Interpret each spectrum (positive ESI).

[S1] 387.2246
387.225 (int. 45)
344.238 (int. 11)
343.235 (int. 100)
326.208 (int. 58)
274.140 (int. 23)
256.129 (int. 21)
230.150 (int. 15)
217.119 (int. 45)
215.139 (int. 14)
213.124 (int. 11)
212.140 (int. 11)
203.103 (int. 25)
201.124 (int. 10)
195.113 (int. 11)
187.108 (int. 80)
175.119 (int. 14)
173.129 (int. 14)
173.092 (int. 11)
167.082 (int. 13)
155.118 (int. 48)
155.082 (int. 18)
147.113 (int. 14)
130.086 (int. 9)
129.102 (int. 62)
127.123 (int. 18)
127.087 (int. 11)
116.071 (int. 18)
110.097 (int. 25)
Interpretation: Ion C17H31N4O6+, likely [M+H]+ of C17H30N4O6; structure open. Eluted at 1.0 min.
Fragment ions: 110.097 = C7H12N+ | 116.071 = C5H10NO2+ | 127.087 = C6H11N2O+ | 127.123 = C7H15N2+ | 130.086 = C6H12NO2+ | 147.113 = C6H15N2O2+ | 155.082 = C7H11N2O2+ | 155.118 = C8H15N2O+ | 167.082 = C8H11N2O2+ | 173.092 = C7H13N2O3+ | 173.129 = C8H17N2O2+ | 175.119 = C6H15N4O2+ | 187.108 = C8H15N2O3+ | 195.113 = C10H15N2O2+ loss of C7H16N2O4 | 201.124 = C9H17N2O3+ loss of C8H14N2O3 | 203.103 = C8H15N2O4+ loss of C9H16N2O2 | 212.140 = C10H18N3O2+ loss of C7H13NO4 | 213.124 = C10H17N2O3+ loss of C7H14N2O3 | 215.139 = C10H19N2O3+ loss of C7H12N2O3 | 217.119 = C9H17N2O4+ loss of C8H14N2O2 | 230.150 = C10H20N3O3+ loss of C7H11NO3 | 256.129 = C11H18N3O4+ loss of C6H13NO2 | 274.140 = C11H20N3O5+ loss of C6H11NO | 326.208 = C16H28N3O4+ loss of CH3NO2 | 343.235 = C16H31N4O4+ loss of CO2 | 387.225 = C17H31N4O6+ (precursor)

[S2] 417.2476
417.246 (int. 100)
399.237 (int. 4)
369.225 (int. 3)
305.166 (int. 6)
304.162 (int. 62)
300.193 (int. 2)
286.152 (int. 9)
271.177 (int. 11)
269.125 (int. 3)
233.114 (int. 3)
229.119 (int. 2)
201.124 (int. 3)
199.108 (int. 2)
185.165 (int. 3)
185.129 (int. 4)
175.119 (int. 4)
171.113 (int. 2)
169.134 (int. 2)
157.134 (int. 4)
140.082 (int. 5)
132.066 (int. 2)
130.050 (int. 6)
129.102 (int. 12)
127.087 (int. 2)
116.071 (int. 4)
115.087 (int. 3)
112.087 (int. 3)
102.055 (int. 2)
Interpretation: Ion formula probably C17H33N6O6+. Eluted at 1.3 min.
Fragment ions: 112.087 = C5H10N3+ | 115.087 = C5H11N2O+ | 116.071 = C5H10NO2+ | 130.050 = C5H8NO3+ | 140.082 = C6H10N3O+ | 157.134 = C8H17N2O+ | 175.119 = C6H15N4O2+ | 185.129 = C9H17N2O2+ | 185.165 = C10H21N2O+ | 201.124 = C9H17N2O3+ | 233.114 = C9H17N2O5+ loss of C8H16N4O | 269.125 = C11H17N4O4+ loss of C6H16N2O2 | 271.177 = C12H23N4O3+ loss of C5H10N2O3 | 286.152 = C11H20N5O4+ loss of C6H13NO2 | 304.162 = C11H22N5O5+ loss of C6H11NO | 369.225 = C16H29N6O4+ loss of CH4O2 | 417.246 = C17H33N6O6+ (precursor)

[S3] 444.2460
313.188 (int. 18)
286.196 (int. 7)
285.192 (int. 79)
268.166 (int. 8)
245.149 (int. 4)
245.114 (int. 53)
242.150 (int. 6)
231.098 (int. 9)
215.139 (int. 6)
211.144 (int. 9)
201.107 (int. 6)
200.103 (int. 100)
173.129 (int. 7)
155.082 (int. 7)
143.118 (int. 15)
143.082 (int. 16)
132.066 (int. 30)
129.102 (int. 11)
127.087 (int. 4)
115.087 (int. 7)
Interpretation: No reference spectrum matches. Candidate ion formulas, none certain: C19H34N5O7+ 0.61. Top candidate: [M+H]+ of C19H33N5O7. Assuming C19H34N5O7+: main product ions: 313.188 C14H25N4O4+, 285.192 C13H25N4O3+, 268.166 C13H22N3O3+, 245.114 C10H17N2O5+, 242.150 C11H20N3O3+, 231.098 C9H15N2O5+, 215.139 C10H19N2O3+, 211.144 C11H19N2O2+, 200.103 C8H14N3O3+, 173.129 C8H17N2O2+, 155.082 C7H11N2O2+, 143.118 C7H15N2O+, 143.082 C6H11N2O2+, 132.066 C5H10NO3+, 115.087 C5H11N2O+. Eluted at 1.3 min.

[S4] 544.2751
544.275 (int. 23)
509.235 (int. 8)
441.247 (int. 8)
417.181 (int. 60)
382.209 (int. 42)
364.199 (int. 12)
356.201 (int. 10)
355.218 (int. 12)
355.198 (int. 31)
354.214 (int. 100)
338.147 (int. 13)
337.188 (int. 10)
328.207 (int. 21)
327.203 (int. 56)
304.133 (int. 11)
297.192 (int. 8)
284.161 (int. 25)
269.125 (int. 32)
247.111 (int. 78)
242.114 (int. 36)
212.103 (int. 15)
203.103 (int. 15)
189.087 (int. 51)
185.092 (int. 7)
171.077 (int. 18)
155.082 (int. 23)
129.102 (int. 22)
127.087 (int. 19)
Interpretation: Ion formula probably C22H38N7O9+. Eluted at 1.0 min.
Fragment ions: 127.087 = C6H11N2O+ | 155.082 = C7H11N2O2+ | 171.077 = C7H11N2O3+ | 185.092 = C8H13N2O3+ | 189.087 = C7H13N2O4+ | 203.103 = C8H15N2O4+ | 212.103 = C9H14N3O3+ | 242.114 = C10H16N3O4+ | 269.125 = C11H17N4O4+ | 297.192 = C14H25N4O3+ | 327.203 = C15H27N4O4+ | 337.188 = C16H25N4O4+ | 338.147 = C14H20N5O5+ | 364.199 = C17H26N5O4+ loss of C5H12N2O5 | 441.247 = C19H33N6O6+ loss of C3H5NO3 | 509.235 = C22H33N6O8+ loss of H2O + NH3 | 544.275 = C22H38N7O9+ (precursor)

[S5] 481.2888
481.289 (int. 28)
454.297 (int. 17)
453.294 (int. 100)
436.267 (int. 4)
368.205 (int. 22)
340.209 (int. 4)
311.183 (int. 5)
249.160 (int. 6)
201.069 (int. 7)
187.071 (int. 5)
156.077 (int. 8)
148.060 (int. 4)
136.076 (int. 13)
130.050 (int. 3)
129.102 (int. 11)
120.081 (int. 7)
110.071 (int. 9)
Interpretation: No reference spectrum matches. No confident formula. Precursor loses CO to 453.294. Small ions: 156.077 C6H10N3O2+, 136.076 C8H10NO+, 110.071 C5H8N3+. Eluted at 1.0 min.

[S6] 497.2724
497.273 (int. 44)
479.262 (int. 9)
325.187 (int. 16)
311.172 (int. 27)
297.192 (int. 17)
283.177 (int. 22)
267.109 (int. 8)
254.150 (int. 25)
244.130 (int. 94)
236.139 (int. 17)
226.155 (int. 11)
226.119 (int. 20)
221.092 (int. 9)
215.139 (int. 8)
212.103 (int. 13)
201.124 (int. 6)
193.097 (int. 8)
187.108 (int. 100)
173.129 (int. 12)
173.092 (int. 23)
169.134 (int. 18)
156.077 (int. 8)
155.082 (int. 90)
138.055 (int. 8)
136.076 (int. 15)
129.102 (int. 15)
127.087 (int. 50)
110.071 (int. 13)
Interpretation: [M+H]+ of C22H36N6O7; a weak lead is CC(NC(=O)C1CCCN1C(=O)CNC(=O)C(NC(=O)C1CCCN1C(=O)CN)C(C)C)C(=O)O or something close to it. Likely class: Polypeptides. Eluted at 1.1 min.
Ranked candidates for C22H36N6O7 [M+H]+: CC(NC(=O)C1CCCN1C(=O)CNC(=O)C(NC(=O)C1CCCN1C(=O)CN)C(C)C)C(=O)O: 27% | not listed: 73%
Fragment ions: 110.071 = C5H8N3+ | 127.087 = C6H11N2O+ | 136.076 = C8H10NO+ | 138.055 = C7H8NO2+ | 155.082 = C7H11N2O2+ | 156.077 = C6H10N3O2+ | 169.134 = C9H17N2O+ | 173.092 = C7H13N2O3+ | 173.129 = C8H17N2O2+ | 187.108 = C8H15N2O3+ | 193.097 = C10H13N2O2+ | 201.124 = C9H17N2O3+ | 212.103 = C9H14N3O3+ | 215.139 = C10H19N2O3+ | 221.092 = C11H13N2O3+ | 226.119 = C10H16N3O3+ | 226.155 = C11H20N3O2+ | 236.139 = C12H18N3O2+ | 244.130 = C10H18N3O4+ | 254.150 = C12H20N3O3+ | 267.109 = C11H15N4O4+ | 283.177 = C13H23N4O3+ | 297.192 = C14H25N4O3+ | 311.172 = C14H23N4O4+ loss of C8H14N2O3 | 325.187 = C15H25N4O4+ loss of C7H12N2O3 | 479.262 = C22H35N6O6+ loss of H2O | 497.273 = C22H37N6O7+ (precursor)

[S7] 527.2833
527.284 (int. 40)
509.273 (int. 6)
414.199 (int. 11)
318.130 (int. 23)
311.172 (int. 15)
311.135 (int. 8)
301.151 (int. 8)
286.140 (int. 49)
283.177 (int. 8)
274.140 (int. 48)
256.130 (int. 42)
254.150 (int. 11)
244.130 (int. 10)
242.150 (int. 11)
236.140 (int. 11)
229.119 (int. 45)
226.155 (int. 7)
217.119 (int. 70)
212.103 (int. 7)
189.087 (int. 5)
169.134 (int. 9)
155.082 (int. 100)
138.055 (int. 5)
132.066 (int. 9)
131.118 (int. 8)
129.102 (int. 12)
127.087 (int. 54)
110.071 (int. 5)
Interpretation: Ion C23H39N6O8+, likely [M+H]+ of C23H38N6O8; structure open. A better scan would help confirm this. Eluted at 0.9 min.
Fragment ions: 110.071 = C5H8N3+ | 127.087 = C6H11N2O+ | 131.118 = C6H15N2O+ | 132.066 = C5H10NO3+ | 138.055 = C7H8NO2+ | 155.082 = C7H11N2O2+ | 169.134 = C9H17N2O+ | 189.087 = C7H13N2O4+ | 212.103 = C9H14N3O3+ | 217.119 = C9H17N2O4+ | 226.155 = C11H20N3O2+ | 229.119 = C10H17N2O4+ | 236.140 = C12H18N3O2+ | 242.150 = C11H20N3O3+ | 244.130 = C10H18N3O4+ | 254.150 = C12H20N3O3+ | 256.130 = C11H18N3O4+ | 274.140 = C11H20N3O5+ | 283.177 = C13H23N4O3+ | 286.140 = C12H20N3O5+ | 301.151 = C12H21N4O5+ | 311.135 = C13H19N4O5+ | 311.172 = C14H23N4O4+ | 318.130 = C12H20N3O7+ | 414.199 = C17H28N5O7+ loss of C6H11NO | 509.273 = C23H37N6O7+ loss of H2O | 527.284 = C23H39N6O8+ (precursor)

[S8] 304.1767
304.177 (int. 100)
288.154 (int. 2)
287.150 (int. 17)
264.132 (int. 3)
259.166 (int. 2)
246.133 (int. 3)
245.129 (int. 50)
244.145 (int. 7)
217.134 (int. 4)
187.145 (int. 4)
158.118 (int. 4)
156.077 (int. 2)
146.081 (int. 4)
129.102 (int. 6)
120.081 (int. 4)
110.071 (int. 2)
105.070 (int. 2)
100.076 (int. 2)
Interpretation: [M+H]+ of C15H21N5O2; a weak lead is N=C(N)NCCCC1NC(=O)C(Cc2ccccc2)NC1=O or something close to it. Likely class: Carboxylic acids and derivatives. Eluted at 1.2 min.
Ranked candidates for C15H21N5O2 [M+H]+: N=C(N)NCCCC1NC(=O)C(Cc2ccccc2)NC1=O: 64% | not listed: 36%
Fragment ions: 105.070 = C8H9+ loss of C7H13N5O2 | 110.071 = C5H8N3+ loss of C10H14N2O2 | 158.118 = C8H16NO2+ loss of C7H6N4 | 187.145 = C9H19N2O2+ loss of C6H3N3 | 217.134 = C13H17N2O+ loss of C2H5N3O | 244.145 = C14H18N3O+ loss of CH4N2O | 245.129 = C14H17N2O2+ loss of CH5N3 | 287.150 = C15H19N4O2+ loss of NH3 | 304.177 = C15H22N5O2+ (precursor)

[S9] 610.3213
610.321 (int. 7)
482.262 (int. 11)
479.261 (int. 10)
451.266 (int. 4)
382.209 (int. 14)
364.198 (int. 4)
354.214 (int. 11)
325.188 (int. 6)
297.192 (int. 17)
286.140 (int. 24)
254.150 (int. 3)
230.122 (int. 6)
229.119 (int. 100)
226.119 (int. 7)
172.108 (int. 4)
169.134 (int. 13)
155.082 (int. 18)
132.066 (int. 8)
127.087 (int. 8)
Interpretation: Ion C27H44N7O9+, likely [M+H]+ of C27H43N7O9; structure open. Eluted at 1.3 min.
Fragment ions: 127.087 = C6H11N2O+ | 132.066 = C5H10NO3+ | 155.082 = C7H11N2O2+ | 169.134 = C9H17N2O+ | 226.119 = C10H16N3O3+ | 229.119 = C10H17N2O4+ | 286.140 = C12H20N3O5+ | 297.192 = C14H25N4O3+ | 325.188 = C15H25N4O4+ | 479.261 = C22H35N6O6+ loss of C5H9NO3 | 482.262 = C22H36N5O7+ loss of C5H8N2O2 | 610.321 = C27H44N7O9+ (precursor)

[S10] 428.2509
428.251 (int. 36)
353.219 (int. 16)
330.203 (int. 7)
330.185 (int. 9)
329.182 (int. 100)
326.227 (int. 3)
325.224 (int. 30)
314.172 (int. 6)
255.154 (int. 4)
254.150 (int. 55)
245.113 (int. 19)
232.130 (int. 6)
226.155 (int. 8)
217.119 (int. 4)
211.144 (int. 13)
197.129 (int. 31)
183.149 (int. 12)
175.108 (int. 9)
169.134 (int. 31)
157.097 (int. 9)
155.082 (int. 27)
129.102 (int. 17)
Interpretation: [M+H]+ of C19H33N5O6; a weak lead is CC(C)C(N)C(=O)N1CCCC1C(=O)NCC(=O)NC(C(=O)NCC(=O)O)C(C)C or something close to it. Likely class: Polypeptides. Eluted at 1.5 min.
Ranked candidates for C19H33N5O6 [M+H]+: CC(C)C(N)C(=O)N1CCCC1C(=O)NCC(=O)NC(C(=O)NCC(=O)O)C(C)C: 35% | not listed: 65%
Fragment ions: 155.082 = C7H11N2O2+ | 157.097 = C7H13N2O2+ | 169.134 = C9H17N2O+ | 175.108 = C7H15N2O3+ | 183.149 = C10H19N2O+ | 197.129 = C10H17N2O2+ | 211.144 = C11H19N2O2+ | 217.119 = C9H17N2O4+ | 226.155 = C11H20N3O2+ | 232.130 = C9H18N3O4+ loss of C10H16N2O2 | 245.113 = C10H17N2O5+ loss of C9H17N3O | 254.150 = C12H20N3O3+ loss of C7H14N2O3 | 314.172 = C14H24N3O5+ loss of C5H10N2O | 325.224 = C16H29N4O3+ loss of C3H5NO3 | 329.182 = C14H25N4O5+ loss of C5H9NO | 330.203 = C15H28N3O5+ loss of C4H6N2O | 353.219 = C17H29N4O4+ loss of C2H5NO2 | 428.251 = C19H34N5O6+ (precursor)

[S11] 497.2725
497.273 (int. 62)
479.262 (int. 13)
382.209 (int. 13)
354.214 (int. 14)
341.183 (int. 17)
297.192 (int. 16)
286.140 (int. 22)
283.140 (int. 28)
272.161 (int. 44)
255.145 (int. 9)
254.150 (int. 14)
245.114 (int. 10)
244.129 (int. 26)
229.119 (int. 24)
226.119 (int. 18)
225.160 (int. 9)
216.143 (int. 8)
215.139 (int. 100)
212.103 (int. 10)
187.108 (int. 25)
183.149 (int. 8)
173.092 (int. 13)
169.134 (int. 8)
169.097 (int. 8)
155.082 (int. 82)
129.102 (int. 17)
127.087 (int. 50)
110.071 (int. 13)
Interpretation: Ion formula probably C22H37N6O7+. A better scan would help confirm this. Eluted at 1.5 min.
Fragment ions: 110.071 = C5H8N3+ | 127.087 = C6H11N2O+ | 155.082 = C7H11N2O2+ | 169.097 = C8H13N2O2+ | 169.134 = C9H17N2O+ | 173.092 = C7H13N2O3+ | 183.149 = C10H19N2O+ | 187.108 = C8H15N2O3+ | 212.103 = C9H14N3O3+ | 215.139 = C10H19N2O3+ | 225.160 = C12H21N2O2+ | 226.119 = C10H16N3O3+ | 229.119 = C10H17N2O4+ | 244.129 = C10H18N3O4+ | 245.114 = C10H17N2O5+ | 254.150 = C12H20N3O3+ | 272.161 = C12H22N3O4+ | 283.140 = C12H19N4O4+ | 286.140 = C12H20N3O5+ | 297.192 = C14H25N4O3+ | 341.183 = C15H25N4O5+ loss of C7H12N2O2 | 354.214 = C16H28N5O4+ loss of C6H9NO3 | 382.209 = C17H28N5O5+ loss of C5H9NO2 | 479.262 = C22H35N6O6+ loss of H2O | 497.273 = C22H37N6O7+ (precursor)

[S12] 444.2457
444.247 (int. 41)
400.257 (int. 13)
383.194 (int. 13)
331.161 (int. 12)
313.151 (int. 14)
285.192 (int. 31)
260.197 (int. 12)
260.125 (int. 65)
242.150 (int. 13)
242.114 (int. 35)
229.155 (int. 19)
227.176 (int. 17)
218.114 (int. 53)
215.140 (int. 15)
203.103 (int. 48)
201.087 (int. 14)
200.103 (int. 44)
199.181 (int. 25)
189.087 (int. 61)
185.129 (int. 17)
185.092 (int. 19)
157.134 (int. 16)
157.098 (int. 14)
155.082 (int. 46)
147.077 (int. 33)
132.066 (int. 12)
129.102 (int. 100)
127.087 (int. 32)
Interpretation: Ion C19H34N5O7+, likely [M+H]+ of C19H33N5O7; structure open. A better scan would help confirm this. Eluted at 0.8 min.
Fragment ions: 127.087 = C6H11N2O+ | 132.066 = C5H10NO3+ | 147.077 = C5H11N2O3+ | 155.082 = C7H11N2O2+ | 157.098 = C7H13N2O2+ | 157.134 = C8H17N2O+ | 185.092 = C8H13N2O3+ | 185.129 = C9H17N2O2+ | 189.087 = C7H13N2O4+ | 199.181 = C11H23N2O+ | 200.103 = C8H14N3O3+ | 201.087 = C8H13N2O4+ | 203.103 = C8H15N2O4+ | 215.140 = C10H19N2O3+ | 218.114 = C8H16N3O4+ | 227.176 = C12H23N2O2+ | 229.155 = C11H21N2O3+ | 242.114 = C10H16N3O4+ | 242.150 = C11H20N3O3+ | 260.125 = C10H18N3O5+ loss of C9H16N2O2 | 260.197 = C12H26N3O3+ loss of C7H8N2O4 | 285.192 = C13H25N4O3+ loss of C6H9NO4 | 313.151 = C13H21N4O5+ loss of C6H13NO2 | 331.161 = C13H23N4O6+ loss of C6H11NO | 400.257 = C18H34N5O5+ loss of CO2 | 444.247 = C19H34N5O7+ (precursor)

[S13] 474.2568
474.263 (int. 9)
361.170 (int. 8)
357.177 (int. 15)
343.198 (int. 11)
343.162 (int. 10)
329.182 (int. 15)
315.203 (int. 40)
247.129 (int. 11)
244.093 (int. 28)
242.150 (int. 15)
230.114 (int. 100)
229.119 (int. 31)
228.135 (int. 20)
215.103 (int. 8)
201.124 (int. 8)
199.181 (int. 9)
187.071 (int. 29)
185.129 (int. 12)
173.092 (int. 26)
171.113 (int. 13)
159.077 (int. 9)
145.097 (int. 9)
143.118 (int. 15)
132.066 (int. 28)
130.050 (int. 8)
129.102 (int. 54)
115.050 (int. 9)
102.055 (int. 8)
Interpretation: Ion C20H36N5O8+, likely [M+H]+ of C20H35N5O8; structure open. A better scan would help confirm this. Eluted at 1.6 min.
Fragment ions: 102.055 = C4H8NO2+ | 115.050 = C4H7N2O2+ | 130.050 = C5H8NO3+ | 132.066 = C5H10NO3+ | 143.118 = C7H15N2O+ | 145.097 = C6H13N2O2+ | 159.077 = C6H11N2O3+ | 171.113 = C8H15N2O2+ | 173.092 = C7H13N2O3+ | 185.129 = C9H17N2O2+ | 187.071 = C7H11N2O4+ | 199.181 = C11H23N2O+ | 201.124 = C9H17N2O3+ | 215.103 = C9H15N2O4+ | 228.135 = C10H18N3O3+ | 229.119 = C10H17N2O4+ | 230.114 = C9H16N3O4+ | 242.150 = C11H20N3O3+ | 244.093 = C9H14N3O5+ | 247.129 = C10H19N2O5+ | 315.203 = C14H27N4O4+ loss of C6H9NO4 | 329.182 = C14H25N4O5+ loss of C6H11NO3 | 343.162 = C14H23N4O6+ loss of C6H13NO2 | 343.198 = C15H27N4O5+ loss of C5H9NO3 | 357.177 = C15H25N4O6+ loss of C5H11NO2

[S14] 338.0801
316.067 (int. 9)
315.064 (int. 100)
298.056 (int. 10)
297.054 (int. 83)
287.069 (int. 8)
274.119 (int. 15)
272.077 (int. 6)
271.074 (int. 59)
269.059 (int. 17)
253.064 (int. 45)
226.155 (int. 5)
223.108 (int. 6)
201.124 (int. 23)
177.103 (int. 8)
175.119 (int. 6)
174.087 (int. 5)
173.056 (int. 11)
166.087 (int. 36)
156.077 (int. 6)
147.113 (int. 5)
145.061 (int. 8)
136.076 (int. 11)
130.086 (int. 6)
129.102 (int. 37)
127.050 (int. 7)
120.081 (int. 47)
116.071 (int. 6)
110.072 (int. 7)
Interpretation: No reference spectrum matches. No confident formula. Small ions: 174.087 C6H12N3O3+, 173.056 C6H9N2O4+, 156.077 C6H10N3O2+, 145.061 C5H9N2O3+, 136.076 C8H10NO+, 130.086 C6H12NO2+, 127.050 C5H7N2O2+, 116.071 C5H10NO2+, 110.072 C5H8N3+. Eluted at 1.5 min.

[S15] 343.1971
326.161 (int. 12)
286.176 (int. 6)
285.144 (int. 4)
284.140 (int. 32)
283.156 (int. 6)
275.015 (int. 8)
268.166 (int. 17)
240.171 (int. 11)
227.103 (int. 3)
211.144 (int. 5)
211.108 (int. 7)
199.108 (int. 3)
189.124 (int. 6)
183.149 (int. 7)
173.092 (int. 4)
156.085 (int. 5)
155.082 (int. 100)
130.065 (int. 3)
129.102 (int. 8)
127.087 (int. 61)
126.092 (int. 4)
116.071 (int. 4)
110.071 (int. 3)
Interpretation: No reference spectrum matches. No confident formula. Precursor loses C2H5NO2 to 268.166. Small ions: 155.082 C7H11N2O2+, 127.087 C6H11N2O+. Eluted at 1.0 min.

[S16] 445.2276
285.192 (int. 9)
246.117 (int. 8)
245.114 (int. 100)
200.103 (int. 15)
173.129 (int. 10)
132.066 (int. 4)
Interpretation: Ion C19H33N4O8+, likely [M+H]+ of C19H32N4O8; structure open. Eluted at 1.4 min.
Fragment ions: 132.066 = C5H10NO3+ | 173.129 = C8H17N2O2+ | 200.103 = C8H14N3O3+ | 245.114 = C10H17N2O5+ | 285.192 = C13H25N4O3+ loss of C6H8O5

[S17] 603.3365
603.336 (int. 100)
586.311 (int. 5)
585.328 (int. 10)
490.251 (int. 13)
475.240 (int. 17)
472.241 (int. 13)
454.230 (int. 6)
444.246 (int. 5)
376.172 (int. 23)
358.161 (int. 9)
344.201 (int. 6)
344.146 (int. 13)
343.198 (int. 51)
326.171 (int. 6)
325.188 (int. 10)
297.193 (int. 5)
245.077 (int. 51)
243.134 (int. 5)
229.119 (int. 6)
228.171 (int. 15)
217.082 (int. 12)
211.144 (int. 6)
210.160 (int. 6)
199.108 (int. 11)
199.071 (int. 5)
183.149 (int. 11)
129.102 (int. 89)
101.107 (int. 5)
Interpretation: Ion C26H47N6O10+, likely [M+H]+ of C26H46N6O10; structure open. Eluted at 1.6 min.
Fragment ions: 101.107 = C5H13N2+ | 183.149 = C10H19N2O+ | 199.071 = C8H11N2O4+ | 199.108 = C9H15N2O3+ | 210.160 = C11H20N3O+ | 211.144 = C11H19N2O2+ | 217.082 = C8H13N2O5+ | 228.171 = C11H22N3O2+ | 229.119 = C10H17N2O4+ | 243.134 = C11H19N2O4+ | 245.077 = C9H13N2O6+ | 297.193 = C14H25N4O3+ | 325.188 = C15H25N4O4+ | 326.171 = C15H24N3O5+ | 344.146 = C14H22N3O7+ | 358.161 = C15H24N3O7+ | 376.172 = C15H26N3O8+ | 444.246 = C19H34N5O7+ loss of C7H13NO3 | 454.230 = C20H32N5O7+ loss of C6H15NO3 | 472.241 = C20H34N5O8+ loss of C6H13NO2 | 475.240 = C20H35N4O9+ loss of C6H12N2O | 490.251 = C20H36N5O9+ loss of C6H11NO | 603.336 = C26H47N6O10+ (precursor)

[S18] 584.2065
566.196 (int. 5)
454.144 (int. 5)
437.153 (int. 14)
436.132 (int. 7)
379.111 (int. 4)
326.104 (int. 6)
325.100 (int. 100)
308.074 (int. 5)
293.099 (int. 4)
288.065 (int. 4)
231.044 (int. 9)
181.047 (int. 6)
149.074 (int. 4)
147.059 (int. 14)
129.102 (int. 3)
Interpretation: Ion formula probably C21H38N5O10S2+. Eluted at 1.4 min.
Fragment ions: 147.059 = C5H11N2OS+ | 566.196 = C21H36N5O9S2+ loss of H2O

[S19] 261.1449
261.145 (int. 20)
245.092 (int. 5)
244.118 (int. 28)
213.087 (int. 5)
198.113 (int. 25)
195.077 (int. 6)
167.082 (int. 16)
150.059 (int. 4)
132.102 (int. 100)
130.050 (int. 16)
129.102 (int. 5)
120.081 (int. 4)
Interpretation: [M+H]+ of C11H20N2O5; probably gamma-Glutamylleucine, CC(C)CC(NC(=O)CCC(N)C(=O)O)C(=O)O or a near isomer. Likely class: Carboxylic acids and derivatives. Eluted at 1.1 min.
Ranked candidates for C11H20N2O5 [M+H]+: gamma-Glutamylleucine, CC(C)CC(NC(=O)CCC(N)C(=O)O)C(=O)O: 28% | gamma-Glu-Ile, CCC(C)C(NC(=O)CCC(N)C(=O)O)C(=O)O: 9% | not listed: 63%
Fragment ions: 130.050 = C5H8NO3+ loss of C6H13NO2 | 132.102 = C6H14NO2+ loss of C5H7NO3 | 167.082 = C8H11N2O2+ loss of C3H10O3 | 195.077 = C9H11N2O3+ loss of C2H10O2 | 198.113 = C10H16NO3+ loss of CH5NO2 | 213.087 = C9H13N2O4+ loss of C2H8O | 244.118 = C11H18NO5+ loss of NH3 | 261.145 = C11H21N2O5+ (precursor)

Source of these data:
Source: Pseudomonas sp. GV034
Mass spectrometer: Q Exactive
Study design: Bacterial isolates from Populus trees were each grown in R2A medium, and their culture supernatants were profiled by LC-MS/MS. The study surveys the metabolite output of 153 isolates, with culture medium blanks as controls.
Extract: methanol-water (1:1)
Material: culture supernatant
Medium: R2A
Method: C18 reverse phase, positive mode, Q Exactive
Strain: Pseudomonas sp. GV034
Project: Populus trees 153 microbial isolates
Keywords: Populus tree, Plant-microbiome
MassIVE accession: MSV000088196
